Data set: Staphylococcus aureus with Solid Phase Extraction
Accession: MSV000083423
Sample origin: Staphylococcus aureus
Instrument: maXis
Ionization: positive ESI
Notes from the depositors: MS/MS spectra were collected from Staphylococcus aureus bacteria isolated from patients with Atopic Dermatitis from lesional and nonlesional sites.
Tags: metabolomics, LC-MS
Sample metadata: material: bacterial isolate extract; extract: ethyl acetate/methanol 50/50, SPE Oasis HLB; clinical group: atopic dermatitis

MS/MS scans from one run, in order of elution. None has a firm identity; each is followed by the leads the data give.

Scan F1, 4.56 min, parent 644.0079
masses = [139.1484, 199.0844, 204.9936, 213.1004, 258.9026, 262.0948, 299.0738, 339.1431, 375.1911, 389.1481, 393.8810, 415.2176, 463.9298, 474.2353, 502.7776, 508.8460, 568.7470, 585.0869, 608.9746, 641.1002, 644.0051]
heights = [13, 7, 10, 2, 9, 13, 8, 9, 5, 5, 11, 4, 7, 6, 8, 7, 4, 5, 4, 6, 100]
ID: Mass differences fit H2O + NH3 to 608.9746. Low-mass fragments fit 139.1484 C10H19+.

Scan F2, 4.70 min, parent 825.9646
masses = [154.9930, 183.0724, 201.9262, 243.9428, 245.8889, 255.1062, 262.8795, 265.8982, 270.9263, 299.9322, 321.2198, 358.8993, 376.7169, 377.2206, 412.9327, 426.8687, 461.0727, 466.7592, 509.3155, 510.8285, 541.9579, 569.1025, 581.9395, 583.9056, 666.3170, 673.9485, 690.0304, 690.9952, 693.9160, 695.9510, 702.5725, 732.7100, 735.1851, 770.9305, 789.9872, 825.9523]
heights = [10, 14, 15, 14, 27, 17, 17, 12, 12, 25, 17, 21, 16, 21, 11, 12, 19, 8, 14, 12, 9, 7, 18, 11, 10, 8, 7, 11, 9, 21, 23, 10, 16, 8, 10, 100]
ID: Mass differences fit HCl to 789.9872, C5H8O4 to 693.9160.

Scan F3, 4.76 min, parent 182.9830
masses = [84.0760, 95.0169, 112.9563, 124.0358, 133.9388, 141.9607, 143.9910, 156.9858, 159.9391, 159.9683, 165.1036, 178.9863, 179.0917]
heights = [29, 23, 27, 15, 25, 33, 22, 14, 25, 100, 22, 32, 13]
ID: Likely inorganic or metal-containing ion. This scan alone may not settle the call. (p = 0.74)

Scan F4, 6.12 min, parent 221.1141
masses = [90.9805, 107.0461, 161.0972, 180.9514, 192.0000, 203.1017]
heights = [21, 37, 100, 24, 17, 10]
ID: The ion is C13H17O3+. This scan alone may not settle the call.

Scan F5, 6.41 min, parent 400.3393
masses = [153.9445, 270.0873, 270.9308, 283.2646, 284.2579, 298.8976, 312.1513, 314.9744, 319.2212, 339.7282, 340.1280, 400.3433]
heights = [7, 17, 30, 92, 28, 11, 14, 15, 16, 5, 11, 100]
ann = ["", "", "", "C18H35O2+", "C17H34NO2+", "", "", "", "", "", "", "precursor"]
ID: Ion formula probably C23H46NO4+. (p = 0.51)

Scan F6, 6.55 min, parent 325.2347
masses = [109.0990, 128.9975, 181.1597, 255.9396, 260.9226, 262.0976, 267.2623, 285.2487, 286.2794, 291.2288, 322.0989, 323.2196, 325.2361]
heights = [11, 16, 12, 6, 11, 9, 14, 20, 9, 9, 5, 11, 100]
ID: The ion is C17H34NaO4+. Another ion of the same compound would help confirm this.

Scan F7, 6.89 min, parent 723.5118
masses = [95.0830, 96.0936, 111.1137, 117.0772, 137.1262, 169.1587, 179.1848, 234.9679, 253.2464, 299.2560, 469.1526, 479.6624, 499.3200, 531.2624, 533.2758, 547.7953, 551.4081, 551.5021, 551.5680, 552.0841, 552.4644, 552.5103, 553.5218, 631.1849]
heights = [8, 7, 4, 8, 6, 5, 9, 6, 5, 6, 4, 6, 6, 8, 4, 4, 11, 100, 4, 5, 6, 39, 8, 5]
ann = ["", "", "", "", "", "C11H21O+", "", "", "", "C18H35O3+", "", "", "", "", "", "", "", "C35H67O4+", "", "", "", "", "C35H69O4+", ""]
ID: Ion C38H76O10P+, likely [M+H]+ of C38H75O10P; structure open. (p = 0.89)

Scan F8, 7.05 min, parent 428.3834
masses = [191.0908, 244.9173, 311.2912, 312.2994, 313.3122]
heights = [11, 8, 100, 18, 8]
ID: Tentative formulas, best first: C24H50N3O3+ (score 0.23, explains 74%).

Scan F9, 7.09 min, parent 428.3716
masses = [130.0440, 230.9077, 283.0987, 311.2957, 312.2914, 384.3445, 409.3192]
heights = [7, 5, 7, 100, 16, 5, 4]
ann = ["", "", "", "C20H39O2+", "C19H38NO2+", "C23H46NO3+ (loss of C2H4O)", ""]
ID: Ion formula probably C25H50NO4+. (p = 0.89)

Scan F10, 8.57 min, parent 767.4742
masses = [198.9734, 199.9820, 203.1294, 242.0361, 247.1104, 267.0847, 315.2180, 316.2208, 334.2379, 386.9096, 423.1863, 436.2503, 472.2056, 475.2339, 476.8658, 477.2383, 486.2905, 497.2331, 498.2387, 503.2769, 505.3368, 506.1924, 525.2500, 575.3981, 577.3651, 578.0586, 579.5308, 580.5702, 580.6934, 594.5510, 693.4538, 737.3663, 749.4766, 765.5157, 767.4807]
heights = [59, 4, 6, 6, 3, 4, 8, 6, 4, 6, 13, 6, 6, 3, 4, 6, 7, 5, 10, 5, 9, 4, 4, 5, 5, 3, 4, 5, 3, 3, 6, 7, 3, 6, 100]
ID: Ion formula probably C40H73NaO10P+. This scan alone may not settle the call.
